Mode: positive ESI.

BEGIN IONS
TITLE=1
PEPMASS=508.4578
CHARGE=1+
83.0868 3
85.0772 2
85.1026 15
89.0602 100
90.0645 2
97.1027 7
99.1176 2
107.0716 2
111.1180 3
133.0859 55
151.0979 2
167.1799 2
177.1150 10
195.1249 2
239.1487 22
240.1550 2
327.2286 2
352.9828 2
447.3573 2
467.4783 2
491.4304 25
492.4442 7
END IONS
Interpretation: [M+NH4]+ of C28H58O6; a weak lead is 2-[2-[2-[2-(2-octadecoxyethoxy)ethoxy]ethoxy]ethoxy]ethanol, CCCCCCCCCCCCCCCCCCOCCOCCOCCOCCOCCO or something close to it. Likely class: Organooxygen compounds. (p = 0.60). Eluted at 9.3 min.
Annotated peaks: 491.4304: C28H59O6+; 239.1487: C10H23O6+; 85.1026: C6H13+
Structure candidates for C28H58O6 [M+NH4]+, most likely first: 2-[2-[2-[2-(2-octadecoxyethoxy)ethoxy]ethoxy]ethoxy]ethanol, CCCCCCCCCCCCCCCCCCOCCOCCOCCOCCOCCO: 0.60; not listed: 0.40

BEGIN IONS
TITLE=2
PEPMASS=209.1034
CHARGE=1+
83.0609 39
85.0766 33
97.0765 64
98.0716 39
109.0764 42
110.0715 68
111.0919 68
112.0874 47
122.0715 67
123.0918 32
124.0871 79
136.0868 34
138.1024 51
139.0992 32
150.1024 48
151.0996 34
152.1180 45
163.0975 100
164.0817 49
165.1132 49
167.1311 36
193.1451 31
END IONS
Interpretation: Best ion formula, uncertain: C9H13N4O2+. (p = 0.88). Eluted at 9.5 min.
Annotated peaks: 165.1132: C8H13N4+; 164.0817: C8H10N3O+; 163.0975: C8H11N4+; 150.1024: C8H12N3+; 139.0992: C6H11N4+; 138.1024: C7H12N3+; 136.0868: C7H10N3+; 124.0871: C6H10N3+; 123.0918: C7H11N2+; 122.0715: C6H8N3+; 112.0874: C5H10N3+; 111.0919: C6H11N2+; 110.0715: C5H8N3+; 109.0764: C6H9N2+; 98.0716: C4H8N3+; 97.0765: C5H9N2+; 85.0766: C4H9N2+; 83.0609: C4H7N2+

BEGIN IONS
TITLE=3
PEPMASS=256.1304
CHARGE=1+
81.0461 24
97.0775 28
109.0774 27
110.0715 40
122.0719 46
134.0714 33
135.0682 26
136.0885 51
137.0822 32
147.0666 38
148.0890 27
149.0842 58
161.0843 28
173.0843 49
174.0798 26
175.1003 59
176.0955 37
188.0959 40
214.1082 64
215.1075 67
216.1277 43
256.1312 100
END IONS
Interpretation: Fragments with one fitting formula: 134.0714 C7H8N3+, 109.0774 C6H9N2+, 97.0775 C5H9N2+, 81.0461 C4H5N2+. Formula: undetermined. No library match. Eluted at 9.5 min.

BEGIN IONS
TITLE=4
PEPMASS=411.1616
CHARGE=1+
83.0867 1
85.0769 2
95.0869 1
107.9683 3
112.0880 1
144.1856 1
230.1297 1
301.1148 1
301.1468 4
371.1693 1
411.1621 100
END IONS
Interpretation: Best ion formula, uncertain: C18H28NaO9+. This ion alone may not settle the call. Eluted at 9.5 min.

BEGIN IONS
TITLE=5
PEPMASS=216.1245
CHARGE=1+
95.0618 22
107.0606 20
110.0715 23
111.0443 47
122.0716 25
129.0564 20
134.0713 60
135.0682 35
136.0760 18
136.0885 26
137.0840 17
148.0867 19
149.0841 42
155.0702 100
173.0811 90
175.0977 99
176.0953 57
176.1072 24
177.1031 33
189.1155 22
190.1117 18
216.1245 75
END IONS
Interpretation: Best ion formula, uncertain: C11H14N5+. This ion alone may not settle the call. Eluted at 9.2 min.

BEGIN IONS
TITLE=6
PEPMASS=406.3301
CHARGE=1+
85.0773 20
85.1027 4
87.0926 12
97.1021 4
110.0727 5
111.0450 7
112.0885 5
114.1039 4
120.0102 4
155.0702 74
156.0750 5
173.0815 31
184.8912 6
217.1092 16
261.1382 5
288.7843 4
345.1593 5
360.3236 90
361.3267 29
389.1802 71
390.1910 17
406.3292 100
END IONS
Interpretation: Fragments with one fitting formula: 111.0450 C6H7O2+, 87.0926 C4H11N2+, 85.0773 C4H9N2+. Formula: undetermined. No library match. Eluted at 9.3 min.

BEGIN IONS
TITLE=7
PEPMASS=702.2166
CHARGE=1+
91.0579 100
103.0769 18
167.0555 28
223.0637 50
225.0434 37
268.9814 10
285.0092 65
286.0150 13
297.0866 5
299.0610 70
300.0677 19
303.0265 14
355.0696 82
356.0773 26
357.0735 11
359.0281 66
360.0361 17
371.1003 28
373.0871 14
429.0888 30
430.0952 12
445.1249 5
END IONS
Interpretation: Likely siloxane background ion. (p = 0.95). Eluted at 9.4 min.

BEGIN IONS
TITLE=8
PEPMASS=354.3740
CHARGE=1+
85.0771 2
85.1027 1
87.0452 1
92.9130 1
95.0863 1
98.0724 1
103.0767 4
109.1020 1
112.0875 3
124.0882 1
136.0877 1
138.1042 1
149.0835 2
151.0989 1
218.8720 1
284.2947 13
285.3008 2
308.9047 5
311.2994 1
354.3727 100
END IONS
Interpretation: Composition C23H48NO+; not identified further. This scan alone may not settle the call. Eluted at 9.5 min.

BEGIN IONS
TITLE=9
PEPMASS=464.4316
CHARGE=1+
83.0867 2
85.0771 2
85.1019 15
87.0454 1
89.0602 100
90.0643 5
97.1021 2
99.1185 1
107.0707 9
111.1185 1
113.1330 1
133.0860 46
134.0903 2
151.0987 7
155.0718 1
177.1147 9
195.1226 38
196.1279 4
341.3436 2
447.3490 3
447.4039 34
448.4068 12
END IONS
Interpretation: [M+NH4]+ of C26H54O5; a weak lead is 2-[2-[2-(2-octadecoxyethoxy)ethoxy]ethoxy]ethanol, CCCCCCCCCCCCCCCCCCOCCOCCOCCOCCO or something close to it. Likely class: Organooxygen compounds. (p = 0.69). Eluted at 9.4 min.
Annotated peaks: 447.4039: C26H55O5+; 195.1226: C8H19O5+; 107.0707: C4H11O3+; 85.1019: C6H13+
Structure candidates for C26H54O5 [M+NH4]+, most likely first: 2-[2-[2-(2-octadecoxyethoxy)ethoxy]ethoxy]ethanol, CCCCCCCCCCCCCCCCCCOCCOCCOCCOCCO: 0.69; not listed: 0.31

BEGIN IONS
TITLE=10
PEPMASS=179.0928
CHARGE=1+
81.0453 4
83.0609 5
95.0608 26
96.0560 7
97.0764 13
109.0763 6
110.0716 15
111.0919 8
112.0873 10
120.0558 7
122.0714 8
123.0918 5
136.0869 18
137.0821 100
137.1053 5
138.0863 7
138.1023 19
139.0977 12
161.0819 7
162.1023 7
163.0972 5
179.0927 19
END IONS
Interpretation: C8H11N4O+; most likely C8H10N4O as [M+H]+. No structure assigned. (p = 0.83). Eluted at 9.6 min.
Annotated peaks: 179.0927: C8H11N4O+ precursor; 161.0819: C8H9N4+; 137.0821: C6H9N4+; 136.0869: C7H10N3+; 123.0918: C7H11N2+; 122.0714: C6H8N3+; 120.0558: C6H6N3+; 112.0873: C5H10N3+; 111.0919: C6H11N2+; 110.0716: C5H8N3+; 109.0763: C6H9N2+; 97.0764: C5H9N2+; 96.0560: C4H6N3+; 95.0608: C5H7N2+; 83.0609: C4H7N2+; 81.0453: C4H5N2+

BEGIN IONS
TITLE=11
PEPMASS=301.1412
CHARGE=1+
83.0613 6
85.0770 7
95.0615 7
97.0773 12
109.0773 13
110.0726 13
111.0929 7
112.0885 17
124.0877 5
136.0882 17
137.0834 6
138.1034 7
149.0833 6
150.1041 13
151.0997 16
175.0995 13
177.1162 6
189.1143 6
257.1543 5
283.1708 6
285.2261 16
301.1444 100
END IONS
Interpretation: Fragments with one fitting formula: 111.0929 C6H11N2+, 109.0773 C6H9N2+, 97.0773 C5H9N2+, 95.0615 C5H7N2+, 85.0770 C4H9N2+, 83.0613 C4H7N2+. Formula: undetermined. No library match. Eluted at 9.5 min.

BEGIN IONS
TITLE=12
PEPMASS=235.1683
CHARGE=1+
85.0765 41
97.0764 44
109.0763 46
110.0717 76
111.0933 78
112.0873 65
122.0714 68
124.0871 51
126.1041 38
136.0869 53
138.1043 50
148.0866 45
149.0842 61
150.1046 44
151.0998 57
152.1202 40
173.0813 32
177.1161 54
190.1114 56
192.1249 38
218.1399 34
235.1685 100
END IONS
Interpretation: Precursor loses C2H7N to 190.1114. Fragments with one fitting formula: 136.0869 C7H10N3+, 124.0871 C6H10N3+, 122.0714 C6H8N3+, 85.0765 C4H9N2+. Formula: undetermined. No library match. Eluted at 9.2 min.

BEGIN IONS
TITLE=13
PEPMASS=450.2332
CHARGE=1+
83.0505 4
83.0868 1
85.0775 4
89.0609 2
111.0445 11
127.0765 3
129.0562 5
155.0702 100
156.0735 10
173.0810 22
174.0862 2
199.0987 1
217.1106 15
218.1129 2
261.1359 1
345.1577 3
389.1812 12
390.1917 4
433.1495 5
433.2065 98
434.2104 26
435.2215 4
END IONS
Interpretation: Likely 1,4,7,14,17,20-hexaoxacyclohexacosane-8,13,21,26-tetrone, O=C1CCCCC(=O)OCCOCCOC(=O)CCCCC(=O)OCCOCCO1 (C20H32O10, [M+NH4]+). Likely class: Carboxylic acids and derivatives. (p = 0.74). Eluted at 9.3 min.
Annotated peaks: 433.2065: C20H33O10+; 389.1812: C18H29O9+; 217.1106: C13H15NO2+•; 173.0810: C8H13O4+; 155.0702: C8H11O3+; 129.0562: C6H9O3+; 111.0445: C6H7O2+
Structure candidates for C20H32O10 [M+NH4]+, most likely first: 1,4,7,14,17,20-hexaoxacyclohexacosane-8,13,21,26-tetrone, O=C1CCCCC(=O)OCCOCCOC(=O)CCCCC(=O)OCCOCCO1: 0.74; not listed: 0.26

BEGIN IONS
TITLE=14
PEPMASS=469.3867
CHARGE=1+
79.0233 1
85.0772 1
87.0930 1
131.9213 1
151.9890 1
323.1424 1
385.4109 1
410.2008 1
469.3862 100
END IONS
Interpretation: Best ion formula, uncertain: C26H54NaO5+. This ion alone may not settle the call. Eluted at 9.5 min.

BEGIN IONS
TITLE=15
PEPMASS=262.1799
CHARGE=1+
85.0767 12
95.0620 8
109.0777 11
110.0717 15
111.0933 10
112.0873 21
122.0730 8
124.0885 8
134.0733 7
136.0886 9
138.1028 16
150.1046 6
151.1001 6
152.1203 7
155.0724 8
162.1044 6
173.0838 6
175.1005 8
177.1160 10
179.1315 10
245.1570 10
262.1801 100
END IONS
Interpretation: Best ion formula, uncertain: C16H24NO2+. Eluted at 9.3 min.

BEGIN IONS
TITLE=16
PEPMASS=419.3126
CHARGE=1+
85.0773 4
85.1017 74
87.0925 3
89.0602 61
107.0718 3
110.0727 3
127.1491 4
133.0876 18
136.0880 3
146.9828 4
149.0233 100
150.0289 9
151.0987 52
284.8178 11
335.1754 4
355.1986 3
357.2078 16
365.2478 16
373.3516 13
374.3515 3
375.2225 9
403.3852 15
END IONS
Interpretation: [M+H]+ of C26H42O4; a weak lead is Diisononyl phthalate, CC(C)CCCCCCOC(=O)c1ccccc1C(=O)OCCCCCCC(C)C or something close to it. This scan alone may not settle the call. (p = 0.60). Eluted at 9.5 min.
Annotated peaks: 149.0233: C8H5O3+; 85.1017: C6H13+
Structure candidates for C26H42O4 [M+H]+, most likely first: Diisononyl phthalate, CC(C)CCCCCCOC(=O)c1ccccc1C(=O)OCCCCCCC(C)C: 0.40; not listed: 0.60

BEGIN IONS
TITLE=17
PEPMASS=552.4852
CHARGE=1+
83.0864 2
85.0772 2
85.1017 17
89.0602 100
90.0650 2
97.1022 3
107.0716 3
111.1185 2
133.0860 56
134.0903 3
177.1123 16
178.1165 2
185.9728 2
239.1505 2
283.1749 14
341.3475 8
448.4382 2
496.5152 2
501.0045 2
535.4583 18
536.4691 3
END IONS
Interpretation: [M+NH4]+ of C30H62O7; a weak lead is CCCCCCCCCCCCCCCCCCOCCOCCOCCOCCOCCOCCO or something close to it. Likely class: Organooxygen compounds. (p = 0.64). Eluted at 9.3 min.
Annotated peaks: 535.4583: C30H63O7+; 283.1749: C12H27O7+; 85.1017: C6H13+
Structure candidates for C30H62O7 [M+NH4]+, most likely first: CCCCCCCCCCCCCCCCCCOCCOCCOCCOCCOCCOCCO: 0.64; not listed: 0.36

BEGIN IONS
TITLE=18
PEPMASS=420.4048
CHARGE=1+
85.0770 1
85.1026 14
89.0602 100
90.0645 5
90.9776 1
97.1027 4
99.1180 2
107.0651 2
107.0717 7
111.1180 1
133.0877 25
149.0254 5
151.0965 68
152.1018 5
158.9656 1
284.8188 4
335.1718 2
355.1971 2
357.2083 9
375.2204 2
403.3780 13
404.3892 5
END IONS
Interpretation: [M+NH4]+ of C24H50O4; a weak lead is 2-[2-(2-octadecoxyethoxy)ethoxy]ethanol, CCCCCCCCCCCCCCCCCCOCCOCCOCCO or something close to it. (p = 0.65). Eluted at 9.4 min.
Annotated peaks: 403.3780: C24H51O4+; 151.0965: C6H15O4+; 107.0717: C4H11O3+; 85.1026: C6H13+
Structure candidates for C24H50O4 [M+NH4]+, most likely first: 2-[2-(2-octadecoxyethoxy)ethoxy]ethanol, CCCCCCCCCCCCCCCCCCOCCOCCOCCO: 0.65; CC(C)CCCCCCCCCCCCCCCOCCOCCOCCO (in silico): 0.03; not listed: 0.32

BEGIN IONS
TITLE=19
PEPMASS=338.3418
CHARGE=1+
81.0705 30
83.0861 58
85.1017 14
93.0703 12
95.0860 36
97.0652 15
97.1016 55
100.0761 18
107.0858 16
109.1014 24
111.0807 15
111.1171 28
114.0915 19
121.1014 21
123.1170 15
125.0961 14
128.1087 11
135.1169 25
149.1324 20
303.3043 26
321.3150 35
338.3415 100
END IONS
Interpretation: C22H44NO+; most likely C22H43NO as [M+H]+. No structure assigned. Likely class: Fatty Acyls. (p = 0.98). Eluted at 9.2 min.
Annotated peaks: 338.3415: C22H44NO+ precursor; 321.3150: C22H41O+; 303.3043: C22H39+; 149.1324: C11H17+; 135.1169: C10H15+; 125.0961: C8H13O+; 123.1170: C9H15+; 121.1014: C9H13+; 114.0915: C6H12NO+; 111.1171: C8H15+; 111.0807: C7H11O+; 109.1014: C8H13+; 107.0858: C8H11+; 100.0761: C5H10NO+; 97.1016: C7H13+; 97.0652: C6H9O+; 95.0860: C7H11+; 93.0703: C7H9+; 85.1017: C6H13+; 83.0861: C6H11+; 81.0705: C6H9+

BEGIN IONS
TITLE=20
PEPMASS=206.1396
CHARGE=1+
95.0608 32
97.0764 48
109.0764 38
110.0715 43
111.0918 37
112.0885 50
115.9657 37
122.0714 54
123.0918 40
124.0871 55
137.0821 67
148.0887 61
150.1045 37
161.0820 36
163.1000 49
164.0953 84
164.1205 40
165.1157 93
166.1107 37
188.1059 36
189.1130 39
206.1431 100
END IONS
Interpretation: Precursor loses NH3 to 189.1130, C2H7N to 161.0820. Fragments with one fitting formula: 124.0871 C6H10N3+, 123.0918 C7H11N2+, 122.0714 C6H8N3+, 111.0918 C6H11N2+, 109.0764 C6H9N2+, 97.0764 C5H9N2+, 95.0608 C5H7N2+. Formula: undetermined. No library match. Eluted at 9.4 min.

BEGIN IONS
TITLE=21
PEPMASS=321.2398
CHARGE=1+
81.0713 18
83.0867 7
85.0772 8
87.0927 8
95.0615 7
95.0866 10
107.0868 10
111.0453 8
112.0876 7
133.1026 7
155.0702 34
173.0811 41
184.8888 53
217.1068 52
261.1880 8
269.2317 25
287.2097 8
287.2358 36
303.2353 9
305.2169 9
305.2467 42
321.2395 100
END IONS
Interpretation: Best ion formula, uncertain: C18H34NaO3+. This scan alone may not settle the call. Eluted at 9.4 min.

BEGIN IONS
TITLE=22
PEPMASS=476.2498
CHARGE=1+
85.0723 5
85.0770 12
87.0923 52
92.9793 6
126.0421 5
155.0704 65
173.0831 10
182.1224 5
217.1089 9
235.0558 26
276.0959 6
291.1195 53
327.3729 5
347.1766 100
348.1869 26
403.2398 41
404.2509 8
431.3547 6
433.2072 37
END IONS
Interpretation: Fragments with one fitting formula: 87.0923 C4H11N2+, 85.0770 C4H9N2+. Formula: undetermined. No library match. Eluted at 9.2 min.

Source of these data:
Source: Homo sapiens
Mass spectrometer: Q Exactive
Preparation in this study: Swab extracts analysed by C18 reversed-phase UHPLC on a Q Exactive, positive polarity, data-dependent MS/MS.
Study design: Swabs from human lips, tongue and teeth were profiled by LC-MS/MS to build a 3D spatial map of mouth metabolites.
Material: mouth swab
Method: C18 RP-UHPLC, Q Exactive, positive mode
Dataset: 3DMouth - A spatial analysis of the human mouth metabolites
Keywords: Human, Swab, Mouth, Teeth
MassIVE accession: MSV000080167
